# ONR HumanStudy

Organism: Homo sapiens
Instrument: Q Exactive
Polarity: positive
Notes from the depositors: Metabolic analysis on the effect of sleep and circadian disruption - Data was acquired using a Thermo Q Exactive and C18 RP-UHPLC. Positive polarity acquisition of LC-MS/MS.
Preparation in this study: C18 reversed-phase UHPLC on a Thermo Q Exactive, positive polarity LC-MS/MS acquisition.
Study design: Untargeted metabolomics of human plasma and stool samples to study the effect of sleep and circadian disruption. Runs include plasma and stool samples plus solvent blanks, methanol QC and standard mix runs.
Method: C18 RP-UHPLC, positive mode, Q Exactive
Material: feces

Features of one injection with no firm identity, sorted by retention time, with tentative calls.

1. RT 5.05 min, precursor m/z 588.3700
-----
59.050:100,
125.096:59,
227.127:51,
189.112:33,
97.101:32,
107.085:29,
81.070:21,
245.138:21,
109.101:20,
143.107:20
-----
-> Ion C30H54NO10+, likely [M+NH4]+ of C30H50O10; structure open. A better scan would help confirm this. Estimated probability 0.81.
Fragment ions: 245.138: C12H21O5+; 227.127: C12H19O4+; 189.112: C9H17O4+; 143.107: C8H15O2+; 109.101: C8H13+; 107.085: C8H11+; 97.101: C7H13+; 81.070: C6H9+; 59.050: C3H7O+

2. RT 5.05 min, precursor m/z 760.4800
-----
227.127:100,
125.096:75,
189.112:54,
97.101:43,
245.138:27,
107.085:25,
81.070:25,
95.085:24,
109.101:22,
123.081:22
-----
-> Ion C39H70NO13+, likely [M+NH4]+ of C39H66O13; structure open. A better scan would help confirm this. Estimated probability 0.80.
Fragment ions: 245.138: C12H21O5+; 227.127: C12H19O4+; 189.112: C9H17O4+; 109.101: C8H13+; 107.085: C8H11+; 97.101: C7H13+; 95.085: C7H11+; 81.070: C6H9+

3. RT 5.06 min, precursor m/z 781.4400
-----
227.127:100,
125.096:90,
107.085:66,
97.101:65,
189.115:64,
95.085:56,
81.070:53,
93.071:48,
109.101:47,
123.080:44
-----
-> Ion formula probably C39H66NaO14+. Another ion of the same compound would help confirm this. Estimated probability 0.63.
Fragment ions: 227.127: C12H19O4+; 109.101: C8H13+; 107.085: C8H11+; 97.101: C7H13+; 95.085: C7H11+; 93.071: C7H9+; 81.070: C6H9+

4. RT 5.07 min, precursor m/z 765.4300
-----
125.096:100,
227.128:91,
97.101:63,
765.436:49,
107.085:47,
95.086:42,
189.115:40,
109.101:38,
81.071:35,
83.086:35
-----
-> Ion C39H66NaO13+, likely [M+Na]+ of C39H66O13; structure open. A better scan would help confirm this. Estimated probability 0.71.
Fragment ions: 765.436: precursor; 227.128: C12H19O4+; 109.101: C8H13+; 107.085: C8H11+; 97.101: C7H13+; 95.086: C7H11+; 83.086: C6H11+; 81.071: C6H9+

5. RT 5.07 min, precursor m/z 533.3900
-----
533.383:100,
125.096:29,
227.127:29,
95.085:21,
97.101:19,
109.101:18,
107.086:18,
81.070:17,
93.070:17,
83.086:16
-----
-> Fragments with one fitting formula: 109.101 C8H13+, 107.086 C8H11+, 97.101 C7H13+, 95.085 C7H11+, 93.070 C7H9+, 83.086 C6H11+, 81.070 C6H9+.

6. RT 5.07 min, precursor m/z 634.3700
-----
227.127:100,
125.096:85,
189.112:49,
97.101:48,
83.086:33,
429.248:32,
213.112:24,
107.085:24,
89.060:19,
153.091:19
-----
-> Fragments with one fitting formula: 107.085 C8H11+, 97.101 C7H13+, 89.060 C4H9O2+, 83.086 C6H11+. Commonly read as 89.060 (polyethylene glycol unit), though other structures fit.

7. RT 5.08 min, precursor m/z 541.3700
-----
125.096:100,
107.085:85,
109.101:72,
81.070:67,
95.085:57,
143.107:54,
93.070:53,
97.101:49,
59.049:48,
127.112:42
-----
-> Ion formula probably C30H53O8+. Estimated probability 0.56.
Fragment ions: 143.107: C8H15O2+; 127.112: C8H15O+; 109.101: C8H13+; 107.085: C8H11+; 97.101: C7H13+; 95.085: C7H11+; 93.070: C7H9+; 81.070: C6H9+; 59.049: C3H7O+

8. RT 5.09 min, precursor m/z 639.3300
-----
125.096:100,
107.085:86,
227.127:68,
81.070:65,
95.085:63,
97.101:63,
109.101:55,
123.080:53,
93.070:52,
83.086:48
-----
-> Ion formula probably C31H52NaO12+.
Fragment ions: 109.101: C8H13+; 107.085: C8H11+; 97.101: C7H13+; 95.085: C7H11+; 93.070: C7H9+; 83.086: C6H11+; 81.070: C6H9+

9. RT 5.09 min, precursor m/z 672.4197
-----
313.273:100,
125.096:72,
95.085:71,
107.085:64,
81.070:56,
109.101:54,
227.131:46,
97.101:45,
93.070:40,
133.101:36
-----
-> Ion formula probably C31H62NO14+. Estimated probability 0.81.
Fragment ions: 313.273: C19H37O3+; 133.101: C10H13+; 109.101: C8H13+; 107.085: C8H11+; 97.101: C7H13+; 95.085: C7H11+; 93.070: C7H9+; 81.070: C6H9+

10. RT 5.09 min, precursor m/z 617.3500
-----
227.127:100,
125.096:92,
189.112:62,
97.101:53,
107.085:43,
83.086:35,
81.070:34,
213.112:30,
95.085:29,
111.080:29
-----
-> Ion formula probably C31H53O12+. Another ion of the same compound would help confirm this. Estimated probability 0.77.
Fragment ions: 227.127: C12H19O4+; 213.112: C11H17O4+; 189.112: C9H17O4+; 111.080: C7H11O+; 107.085: C8H11+; 97.101: C7H13+; 95.085: C7H11+; 83.086: C6H11+; 81.070: C6H9+

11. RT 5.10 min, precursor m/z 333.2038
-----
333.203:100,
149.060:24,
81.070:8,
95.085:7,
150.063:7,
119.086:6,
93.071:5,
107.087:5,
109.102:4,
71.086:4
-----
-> Ion C20H29O4+, likely [M+H]+ of C20H28O4; structure open. A better scan would help confirm this. Estimated probability 0.84.
Fragment ions: 333.203: precursor; 149.060: C9H9O2+; 119.086: C9H11+; 109.102: C8H13+; 107.087: C8H11+; 95.085: C7H11+; 93.071: C7H9+; 81.070: C6H9+; 71.086: C5H11+

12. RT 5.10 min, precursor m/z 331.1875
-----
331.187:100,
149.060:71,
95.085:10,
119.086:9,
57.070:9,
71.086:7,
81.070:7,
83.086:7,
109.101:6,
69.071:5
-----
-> [M+Na]+ of C18H28O4; best candidate, uncertain: 2-(2-heptoxyethoxy)ethyl benzoate, CCCCCCCOCCOCCOC(=O)c1ccccc1. A better scan would help confirm this. Estimated probability 0.52.
Fragment ions: 331.187: precursor; 149.060: C9H9O2+; 119.086: C9H11+; 109.101: C8H13+; 95.085: C7H11+; 83.086: C6H11+; 81.070: C6H9+; 71.086: C5H11+; 69.071: C5H9+; 57.070: C4H9+
Candidates for C18H28O4 [M+Na]+, with the chance of each: 2-(2-heptoxyethoxy)ethyl benzoate, CCCCCCCOCCOCCOC(=O)c1ccccc1 52%; other 48%

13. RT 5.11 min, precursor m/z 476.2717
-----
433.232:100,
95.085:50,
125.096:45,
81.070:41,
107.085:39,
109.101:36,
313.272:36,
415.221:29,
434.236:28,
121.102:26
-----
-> Fragments with one fitting formula: 109.101 C8H13+, 107.085 C8H11+, 95.085 C7H11+, 81.070 C6H9+.

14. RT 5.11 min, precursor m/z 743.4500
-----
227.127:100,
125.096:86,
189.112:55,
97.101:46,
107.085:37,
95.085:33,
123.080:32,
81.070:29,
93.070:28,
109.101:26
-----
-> Ion formula probably C39H67O13+. Another ion of the same compound would help confirm this. Estimated probability 0.71.
Fragment ions: 227.127: C12H19O4+; 189.112: C9H17O4+; 109.101: C8H13+; 107.085: C8H11+; 97.101: C7H13+; 95.085: C7H11+; 93.070: C7H9+; 81.070: C6H9+

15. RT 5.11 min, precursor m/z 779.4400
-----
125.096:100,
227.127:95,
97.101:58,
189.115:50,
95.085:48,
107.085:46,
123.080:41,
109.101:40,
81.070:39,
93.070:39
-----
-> Fragments with one fitting formula: 109.101 C8H13+, 107.085 C8H11+, 97.101 C7H13+, 95.085 C7H11+, 93.070 C7H9+, 81.070 C6H9+.
